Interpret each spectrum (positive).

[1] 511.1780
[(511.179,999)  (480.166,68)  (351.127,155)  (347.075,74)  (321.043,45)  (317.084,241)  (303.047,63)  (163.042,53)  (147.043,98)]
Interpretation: Ion formula probably C22H32NaO12+. tR 3.5 min.
Annotated peaks: 303.047 = C13H12NaO7+; 317.084 = C11H18NaO9+; 321.043 = C9H14NaO11+; 511.179 = C22H32NaO12+ precursor

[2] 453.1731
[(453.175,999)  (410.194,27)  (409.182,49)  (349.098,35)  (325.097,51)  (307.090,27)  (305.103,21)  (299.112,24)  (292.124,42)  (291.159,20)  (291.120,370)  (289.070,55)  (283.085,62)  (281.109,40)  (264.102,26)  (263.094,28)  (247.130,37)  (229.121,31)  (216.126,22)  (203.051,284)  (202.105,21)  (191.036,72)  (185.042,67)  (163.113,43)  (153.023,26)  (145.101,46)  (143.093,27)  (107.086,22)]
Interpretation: C20H30NaO10+; most likely C20H30O10 as [M+Na]+. No structure assigned. This scan alone may not settle the call. tR 3.6 min.
Annotated peaks: 107.086 = C8H11+; 145.101 = C11H13+; 185.042 = C6H10NaO5+; 203.051 = C6H12NaO6+; 247.130 = C13H20NaO3+; 291.120 = C14H20NaO5+; 291.159 = C17H23O4+; 299.112 = C14H19O7+; 409.182 = C19H30NaO8+; 453.175 = C20H30NaO10+ precursor

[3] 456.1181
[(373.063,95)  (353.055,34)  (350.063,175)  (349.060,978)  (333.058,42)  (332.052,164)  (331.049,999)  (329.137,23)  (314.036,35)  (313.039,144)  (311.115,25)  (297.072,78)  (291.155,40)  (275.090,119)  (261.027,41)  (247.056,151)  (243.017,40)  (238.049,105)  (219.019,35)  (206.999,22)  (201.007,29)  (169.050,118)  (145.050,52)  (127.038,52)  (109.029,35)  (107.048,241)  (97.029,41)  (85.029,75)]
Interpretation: Small ions: 127.038 C6H7O3+, 85.029 C4H5O2+. tR 3.6 min.

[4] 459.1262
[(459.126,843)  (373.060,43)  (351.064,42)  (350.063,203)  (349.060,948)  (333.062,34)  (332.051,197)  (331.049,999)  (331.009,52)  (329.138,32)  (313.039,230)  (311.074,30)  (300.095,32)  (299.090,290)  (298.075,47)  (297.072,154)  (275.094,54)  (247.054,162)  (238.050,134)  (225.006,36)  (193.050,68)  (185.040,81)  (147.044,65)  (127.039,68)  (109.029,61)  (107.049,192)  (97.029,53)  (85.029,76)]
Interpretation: Ion formula C21H24NaO10+; adduct and structure open. Much of the strong signal is not assigned to this ion. tR 3.7 min.

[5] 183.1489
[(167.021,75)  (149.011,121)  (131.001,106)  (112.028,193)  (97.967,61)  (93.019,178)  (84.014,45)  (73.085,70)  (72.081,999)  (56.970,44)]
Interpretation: Ion formula probably C10H19N2O+. tR 3.7 min.
Annotated peaks: 72.081 = C4H10N+

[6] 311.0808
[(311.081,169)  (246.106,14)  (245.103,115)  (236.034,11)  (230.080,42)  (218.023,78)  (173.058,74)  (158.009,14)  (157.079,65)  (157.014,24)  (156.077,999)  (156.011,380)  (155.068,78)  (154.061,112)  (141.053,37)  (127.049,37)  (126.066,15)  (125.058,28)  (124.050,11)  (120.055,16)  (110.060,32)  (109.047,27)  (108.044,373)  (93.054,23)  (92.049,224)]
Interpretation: [M+H]+ of C12H14N4O4S, probably Sulfadimethoxine, COc1cc(NS(=O)(=O)c2ccc(N)cc2)nc(OC)n1. Likely class: Benzene and substituted derivatives. tR 3.9 min.
Annotated peaks: 92.049 = C6H6N+; 108.044 = C6H6NO+; 154.061 = C6H8N3O2+; 156.011 = C6H6NO2S+; 156.077 = C6H10N3O2+; 218.023 = C6H8N3O4S+; 245.103 = C12H13N4O2+; 311.081 = C12H15N4O4S+ precursor
Structure candidates for C12H14N4O4S [M+H]+, most likely first: Sulfadimethoxine, COc1cc(NS(=O)(=O)c2ccc(N)cc2)nc(OC)n1 79%; sulphamoprine, COc1cc(OC)nc(NS(=O)(=O)c2ccc(N)cc2)n1 9%; Sulfadoxine, COc1ncnc(NS(=O)(=O)c2ccc(N)cc2)c1OC 5%; something else 7%

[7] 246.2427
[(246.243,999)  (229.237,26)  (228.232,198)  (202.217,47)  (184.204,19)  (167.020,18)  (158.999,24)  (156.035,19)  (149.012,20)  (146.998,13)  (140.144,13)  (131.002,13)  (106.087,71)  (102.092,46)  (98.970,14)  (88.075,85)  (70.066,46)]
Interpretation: Ion formula C14H32NO2+; adduct and structure open. This scan alone may not settle the call. tR 4.5 min.
Annotated peaks: 202.217 = C12H28NO+; 228.232 = C14H30NO+; 246.243 = C14H32NO2+ precursor

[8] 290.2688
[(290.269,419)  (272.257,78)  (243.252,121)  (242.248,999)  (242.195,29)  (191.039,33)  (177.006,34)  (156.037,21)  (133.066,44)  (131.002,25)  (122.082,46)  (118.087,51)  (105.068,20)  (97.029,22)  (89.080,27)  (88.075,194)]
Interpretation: C16H36NO3+; most likely C16H35NO3 as [M+H]+. No structure assigned. Likely class: Organonitrogen compounds. tR 5.3 min.
Annotated peaks: 88.075 = C4H10NO+; 118.087 = C5H12NO2+; 122.082 = C4H12NO3+; 242.248 = C15H32NO+; 272.257 = C16H34NO2+; 290.269 = C16H36NO3+ precursor
Structure candidates for C16H35NO3 [M+H]+, most likely first: N,N-bis(2-hydroxyethyl)dodecan-1-amine oxide, CCCCCCCCCCCC[N+]([O-])(CCO)CCO 46%; something else 54%

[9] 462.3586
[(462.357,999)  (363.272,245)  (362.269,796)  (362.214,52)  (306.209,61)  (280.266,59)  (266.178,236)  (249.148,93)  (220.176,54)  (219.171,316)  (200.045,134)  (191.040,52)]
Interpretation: Ion formula C28H48NO4+; adduct and structure open. This scan alone may not settle the call. tR 5.4 min.

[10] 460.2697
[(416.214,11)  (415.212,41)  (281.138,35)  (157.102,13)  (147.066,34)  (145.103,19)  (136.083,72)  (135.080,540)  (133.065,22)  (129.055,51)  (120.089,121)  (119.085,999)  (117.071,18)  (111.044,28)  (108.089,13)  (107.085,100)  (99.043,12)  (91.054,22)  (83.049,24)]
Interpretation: Small ions: 135.080 C9H11O+, 119.085 C9H11+, 107.085 C8H11+. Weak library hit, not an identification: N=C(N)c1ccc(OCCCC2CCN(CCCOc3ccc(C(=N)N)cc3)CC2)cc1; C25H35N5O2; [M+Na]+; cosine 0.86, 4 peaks. tR 5.8 min.

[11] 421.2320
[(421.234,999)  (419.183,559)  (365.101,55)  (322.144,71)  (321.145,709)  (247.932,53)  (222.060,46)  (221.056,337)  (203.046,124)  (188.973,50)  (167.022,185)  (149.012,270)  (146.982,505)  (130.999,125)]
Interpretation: Ion formula C18H39NaO7P+; adduct and structure open. This scan alone may not settle the call. tR 6.8 min.

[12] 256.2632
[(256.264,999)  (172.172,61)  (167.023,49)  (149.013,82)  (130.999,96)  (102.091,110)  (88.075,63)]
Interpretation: C16H34NO+; most likely C16H33NO as [M+H]+. No structure assigned. tR 7.8 min.

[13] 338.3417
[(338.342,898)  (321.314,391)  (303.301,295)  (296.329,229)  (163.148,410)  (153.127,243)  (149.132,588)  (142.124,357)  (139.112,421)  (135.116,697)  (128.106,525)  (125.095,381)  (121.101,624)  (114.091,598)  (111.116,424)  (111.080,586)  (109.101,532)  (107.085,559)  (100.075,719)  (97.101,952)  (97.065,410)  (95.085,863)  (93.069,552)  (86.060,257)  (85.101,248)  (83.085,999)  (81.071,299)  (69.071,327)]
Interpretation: C22H44NO+; most likely C22H43NO as [M+H]+. No structure assigned. Likely class: Fatty Acyls. tR 9.3 min.
Annotated peaks: 69.071 = C5H9+; 83.085 = C6H11+; 85.101 = C6H13+; 86.060 = C4H8NO+; 93.069 = C7H9+; 95.085 = C7H11+; 97.065 = C6H9O+; 97.101 = C7H13+; 100.075 = C5H10NO+; 107.085 = C8H11+; 109.101 = C8H13+; 111.080 = C7H11O+; 111.116 = C8H15+; 114.091 = C6H12NO+; 121.101 = C9H13+; 125.095 = C8H13O+; 128.106 = C7H14NO+; 135.116 = C10H15+; 139.112 = C9H15O+; 149.132 = C11H17+; 153.127 = C10H17O+; 163.148 = C12H19+; 321.314 = C22H41O+; 338.342 = C22H44NO+ precursor

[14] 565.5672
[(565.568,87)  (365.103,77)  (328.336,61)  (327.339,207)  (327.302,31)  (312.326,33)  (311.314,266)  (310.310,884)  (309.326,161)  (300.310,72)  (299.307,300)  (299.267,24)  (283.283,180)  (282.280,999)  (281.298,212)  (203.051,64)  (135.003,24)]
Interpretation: Ion formula probably C36H73N2O2+. The call may need more than this one scan. tR 9.9 min.

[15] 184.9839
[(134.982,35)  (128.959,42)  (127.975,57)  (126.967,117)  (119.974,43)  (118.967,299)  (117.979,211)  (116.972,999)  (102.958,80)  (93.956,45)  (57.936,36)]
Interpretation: Reads as inorganic or metal-containing ion. tR 10.0 min.

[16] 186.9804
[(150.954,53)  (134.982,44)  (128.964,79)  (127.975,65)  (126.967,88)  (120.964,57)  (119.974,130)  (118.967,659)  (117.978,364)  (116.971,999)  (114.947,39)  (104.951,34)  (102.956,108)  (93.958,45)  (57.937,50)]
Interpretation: Reads as inorganic or metal-containing ion. tR 10.4 min.

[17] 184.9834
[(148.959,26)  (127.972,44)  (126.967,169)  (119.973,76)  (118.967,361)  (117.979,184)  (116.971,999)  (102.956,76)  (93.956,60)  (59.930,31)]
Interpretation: Reads as inorganic or metal-containing ion. tR 10.6 min.

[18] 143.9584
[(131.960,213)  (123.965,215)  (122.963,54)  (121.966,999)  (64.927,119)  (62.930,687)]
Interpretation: Reads as inorganic or metal-containing ion. tR 11.0 min.

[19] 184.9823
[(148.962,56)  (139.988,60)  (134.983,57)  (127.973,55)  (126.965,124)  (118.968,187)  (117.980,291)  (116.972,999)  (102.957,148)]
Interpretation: Reads as inorganic or metal-containing ion. tR 11.2 min.

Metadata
Source given for the study: food metagenome
Acquired on: maXis
Method: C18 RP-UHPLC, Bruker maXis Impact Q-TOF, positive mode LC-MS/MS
Extract: ethanol
Material: food and beverage
Project: Global Foodomics dataset 3500
